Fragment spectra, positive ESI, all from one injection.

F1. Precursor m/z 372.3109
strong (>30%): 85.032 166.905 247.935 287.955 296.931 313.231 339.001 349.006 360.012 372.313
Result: Ion formula probably C21H42NO4+. A better scan would help confirm this. Some main peaks are unassigned, so the spectrum may be mixed. tR 330 s.

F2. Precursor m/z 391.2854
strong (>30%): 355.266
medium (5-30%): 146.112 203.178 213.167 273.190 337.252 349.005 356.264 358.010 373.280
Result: Ion formula C24H39O4+; adduct and structure open. tR 273 s.

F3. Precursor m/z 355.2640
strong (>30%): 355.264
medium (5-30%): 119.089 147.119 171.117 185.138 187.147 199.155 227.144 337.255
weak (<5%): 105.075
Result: Ion formula probably C24H35O2+. tR 273 s.

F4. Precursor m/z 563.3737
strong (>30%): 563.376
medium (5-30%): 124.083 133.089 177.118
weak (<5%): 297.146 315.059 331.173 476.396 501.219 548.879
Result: Ion formula C27H56NaO10+; adduct and structure open. This ion alone may not settle the call. tR 274 s.

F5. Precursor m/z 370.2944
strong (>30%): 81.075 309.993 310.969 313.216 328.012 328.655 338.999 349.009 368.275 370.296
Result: Ion formula C21H40NO4+; adduct and structure open. A better scan would help confirm this. Some main peaks are unassigned, so the spectrum may be mixed. tR 313 s.

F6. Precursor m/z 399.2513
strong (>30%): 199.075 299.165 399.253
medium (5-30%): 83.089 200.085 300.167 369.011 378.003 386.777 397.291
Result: Ion formula probably C18H40O7P+. A better scan would help confirm this. tR 356 s.

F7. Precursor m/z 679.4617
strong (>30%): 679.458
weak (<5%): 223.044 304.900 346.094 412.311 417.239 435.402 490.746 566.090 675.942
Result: Ion formula probably C33H68NaO12+. This ion alone may not settle the call. tR 307 s.

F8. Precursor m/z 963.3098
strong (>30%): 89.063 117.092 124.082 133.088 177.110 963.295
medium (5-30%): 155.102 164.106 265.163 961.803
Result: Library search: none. Formula: undetermined. Small ions: 117.092 C6H13O2+. tR 261 s.

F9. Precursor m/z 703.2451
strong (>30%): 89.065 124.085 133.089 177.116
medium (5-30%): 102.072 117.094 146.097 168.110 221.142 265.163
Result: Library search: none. Formula: undetermined. Small ions: 146.097 C10H12N+. tR 264 s.

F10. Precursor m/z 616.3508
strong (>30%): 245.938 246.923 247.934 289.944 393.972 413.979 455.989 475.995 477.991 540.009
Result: Ion formula probably C27H55NO12P+. A better scan would help confirm this. Some main peaks are unassigned, so the spectrum may be mixed. tR 335 s.

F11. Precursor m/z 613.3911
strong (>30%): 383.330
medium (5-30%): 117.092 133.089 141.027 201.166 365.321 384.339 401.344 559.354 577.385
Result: Ion formula C33H57O10+; adduct and structure open. A better scan would help confirm this. Some main peaks are unassigned, so the spectrum may be mixed. tR 288 s.

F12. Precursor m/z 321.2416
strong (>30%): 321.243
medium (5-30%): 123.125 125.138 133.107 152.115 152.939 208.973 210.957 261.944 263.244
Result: Ion formula probably C20H33O3+. A better scan would help confirm this. tR 359 s.

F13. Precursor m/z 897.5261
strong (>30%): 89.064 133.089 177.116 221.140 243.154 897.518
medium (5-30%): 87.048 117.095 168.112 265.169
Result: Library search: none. Formula: undetermined. tR 258 s.

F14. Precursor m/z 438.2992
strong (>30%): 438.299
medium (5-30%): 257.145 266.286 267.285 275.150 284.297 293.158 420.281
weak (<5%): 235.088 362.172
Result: Ion formula probably C21H45NO6P+. tR 366 s.

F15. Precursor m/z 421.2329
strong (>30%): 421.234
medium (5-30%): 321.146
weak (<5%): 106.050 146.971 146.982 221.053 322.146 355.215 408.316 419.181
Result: Tentatively Tri(butoxyethyl)phosphate, CCCCOCCOP(=O)(OCCOCCCC)OCCOCCCC (C18H39O7P, [M+Na]+). tR 357 s.

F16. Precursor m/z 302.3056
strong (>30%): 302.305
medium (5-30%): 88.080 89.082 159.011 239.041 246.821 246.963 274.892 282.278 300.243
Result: Ion formula C18H40NO2+; adduct and structure open. tR 315 s.

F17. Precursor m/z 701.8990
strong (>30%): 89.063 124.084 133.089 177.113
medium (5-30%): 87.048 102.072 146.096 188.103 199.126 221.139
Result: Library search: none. Formula: undetermined. Small ions: 146.096 C10H12N+. tR 263 s.

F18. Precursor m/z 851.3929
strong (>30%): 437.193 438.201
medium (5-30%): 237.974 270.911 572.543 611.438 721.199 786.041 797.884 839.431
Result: Ion formula probably C48H60NaO12+. A better scan would help confirm this. tR 303 s.

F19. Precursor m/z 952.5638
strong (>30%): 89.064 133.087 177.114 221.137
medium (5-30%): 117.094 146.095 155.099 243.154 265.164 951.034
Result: Ion formula probably C52H83KNO12+. This ion alone may not settle the call. tR 260 s.
Peaks: 265.164 = C12H25O6+

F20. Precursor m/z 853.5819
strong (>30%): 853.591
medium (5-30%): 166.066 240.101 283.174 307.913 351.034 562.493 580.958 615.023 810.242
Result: Ion formula probably C42H86NaO15+. This ion alone may not settle the call. tR 355 s.

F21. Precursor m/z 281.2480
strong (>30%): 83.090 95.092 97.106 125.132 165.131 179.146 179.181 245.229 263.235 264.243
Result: Ion formula C18H33O2+; adduct and structure open. A better scan would help confirm this. Some main peaks are unassigned, so the spectrum may be mixed. tR 359 s.

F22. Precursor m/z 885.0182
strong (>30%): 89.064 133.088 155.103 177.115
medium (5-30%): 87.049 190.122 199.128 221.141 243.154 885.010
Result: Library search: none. Formula: undetermined. tR 257 s.

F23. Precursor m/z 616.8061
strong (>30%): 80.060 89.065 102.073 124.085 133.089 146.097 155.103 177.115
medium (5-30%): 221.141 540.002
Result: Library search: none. Formula: undetermined. Small ions: 146.097 C10H12N+. tR 266 s.

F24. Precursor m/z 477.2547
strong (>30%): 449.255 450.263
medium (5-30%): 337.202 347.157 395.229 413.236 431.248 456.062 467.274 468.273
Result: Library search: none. Formula: undetermined. Neutral losses: CH2O2 to 431.248, CH2O2 + H2O to 413.236. tR 310 s.

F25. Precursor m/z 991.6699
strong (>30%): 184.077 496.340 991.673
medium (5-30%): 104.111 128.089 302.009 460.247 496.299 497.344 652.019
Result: Ion formula C48H101N2O14P2+; adduct and structure open. A better scan would help confirm this. tR 369 s.
Peaks: 991.673 = precursor; 184.077 = C12H10NO+

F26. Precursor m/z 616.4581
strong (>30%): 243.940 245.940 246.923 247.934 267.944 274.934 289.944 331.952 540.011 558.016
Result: Ion formula probably C30H66NO11+. A better scan would help confirm this. Some main peaks are unassigned, so the spectrum may be mixed. tR 292 s.

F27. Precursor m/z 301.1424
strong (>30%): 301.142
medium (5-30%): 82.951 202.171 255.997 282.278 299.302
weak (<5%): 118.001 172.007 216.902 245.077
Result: Ion formula probably C16H22NaO4+. A better scan would help confirm this. tR 364 s.

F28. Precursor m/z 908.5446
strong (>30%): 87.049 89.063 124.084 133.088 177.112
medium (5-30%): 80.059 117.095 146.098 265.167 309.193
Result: Ion formula probably C48H78NO15+. A better scan would help confirm this. tR 260 s.
Peaks: 177.112 = C8H17O4+

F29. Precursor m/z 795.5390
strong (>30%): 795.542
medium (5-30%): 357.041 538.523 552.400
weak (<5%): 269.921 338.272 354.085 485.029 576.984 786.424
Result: Ion formula probably C39H80NaO14+. This ion alone may not settle the call. tR 339 s.

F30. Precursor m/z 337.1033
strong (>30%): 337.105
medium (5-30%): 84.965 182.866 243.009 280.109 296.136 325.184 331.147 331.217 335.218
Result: Ion formula probably C18H18NaO5+. This ion alone may not settle the call. tR 269 s.

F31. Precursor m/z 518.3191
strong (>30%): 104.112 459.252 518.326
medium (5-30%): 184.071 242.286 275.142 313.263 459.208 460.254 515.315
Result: Likely the lipid LPC 16:0 (C24H50NO7P, [M+Na]+). tR 364 s.

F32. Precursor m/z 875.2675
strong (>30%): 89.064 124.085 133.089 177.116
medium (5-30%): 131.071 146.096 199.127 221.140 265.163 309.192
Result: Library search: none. Formula: undetermined. Small ions: 146.096 C10H12N+. tR 257 s.

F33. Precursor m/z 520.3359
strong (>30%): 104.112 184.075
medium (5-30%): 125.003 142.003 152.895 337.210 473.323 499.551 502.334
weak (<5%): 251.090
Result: A weak lead: LPC 18:2, C26H50NO7P, [M+H]+. A better scan would help confirm this. tR 350 s.

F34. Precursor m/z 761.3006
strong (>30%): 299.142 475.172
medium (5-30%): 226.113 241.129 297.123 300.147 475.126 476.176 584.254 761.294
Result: Ion formula probably C39H45N4O12+. tR 295 s.
Candidates for C39H44N4O12 [M+H]+, with the chance of each: 0.21 Bilirubin glucuronide, C=CC1=C(C)C(=Cc2[nH]c(Cc3[nH]c(C=C4NC(=O)C(C)=C4C=C)c(C)c3CCC(=O)O)c(CCC(=O)OC3OC(C(=O)O)C(O)C(O)C3O)c2C)NC1=O; 0.07 mono(glucosyluronic acid)bilirubin, C=CC1=C(C)C(=Cc2[nH]c(Cc3[nH]c(C=C4NC(=O)C(C)=C4C=C)c(C)c3CCC(=O)OC3OC(C(=O)O)C(O)C(O)C3O)c(CCC(=O)O)c2C)NC1=O; 0.05 C=CC1=C(C)C(=CC2=NC(Cc3[nH]c(C=C4NC(=O)C(C)=C4C=C)c(C)c3CCC(=O)OC3OC(C(=O)O)C(O)C(O)C3O)C(CCC(=O)O)=C2C)NC1=O; 0.04 C=CC1=C(C)C(=Cc2[nH]c(Cc3[nH]c(C=C4NC(=O)C(C)=C4C=C)c(C)c3CCC(=O)O)c(CCC(=O)OC3C(O)OC(C(=O)O)C(O)C3O)c2C)NC1=O; 0.63 something else
Peaks: 761.294 = precursor; 299.142 = C22H19O+; 297.123 = C17H17N2O3+

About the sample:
Source: Homo sapiens
Instrument: impact
Preparation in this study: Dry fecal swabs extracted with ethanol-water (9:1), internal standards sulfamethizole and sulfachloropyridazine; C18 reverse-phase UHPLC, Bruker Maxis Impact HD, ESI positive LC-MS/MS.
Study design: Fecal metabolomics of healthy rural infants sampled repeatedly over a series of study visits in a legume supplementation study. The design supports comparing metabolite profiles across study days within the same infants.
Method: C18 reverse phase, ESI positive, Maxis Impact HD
Time: day 6
Extract: ethanol-water (9:1)
Clinical group: healthy
Material: feces
Title: Malawi Legume Study
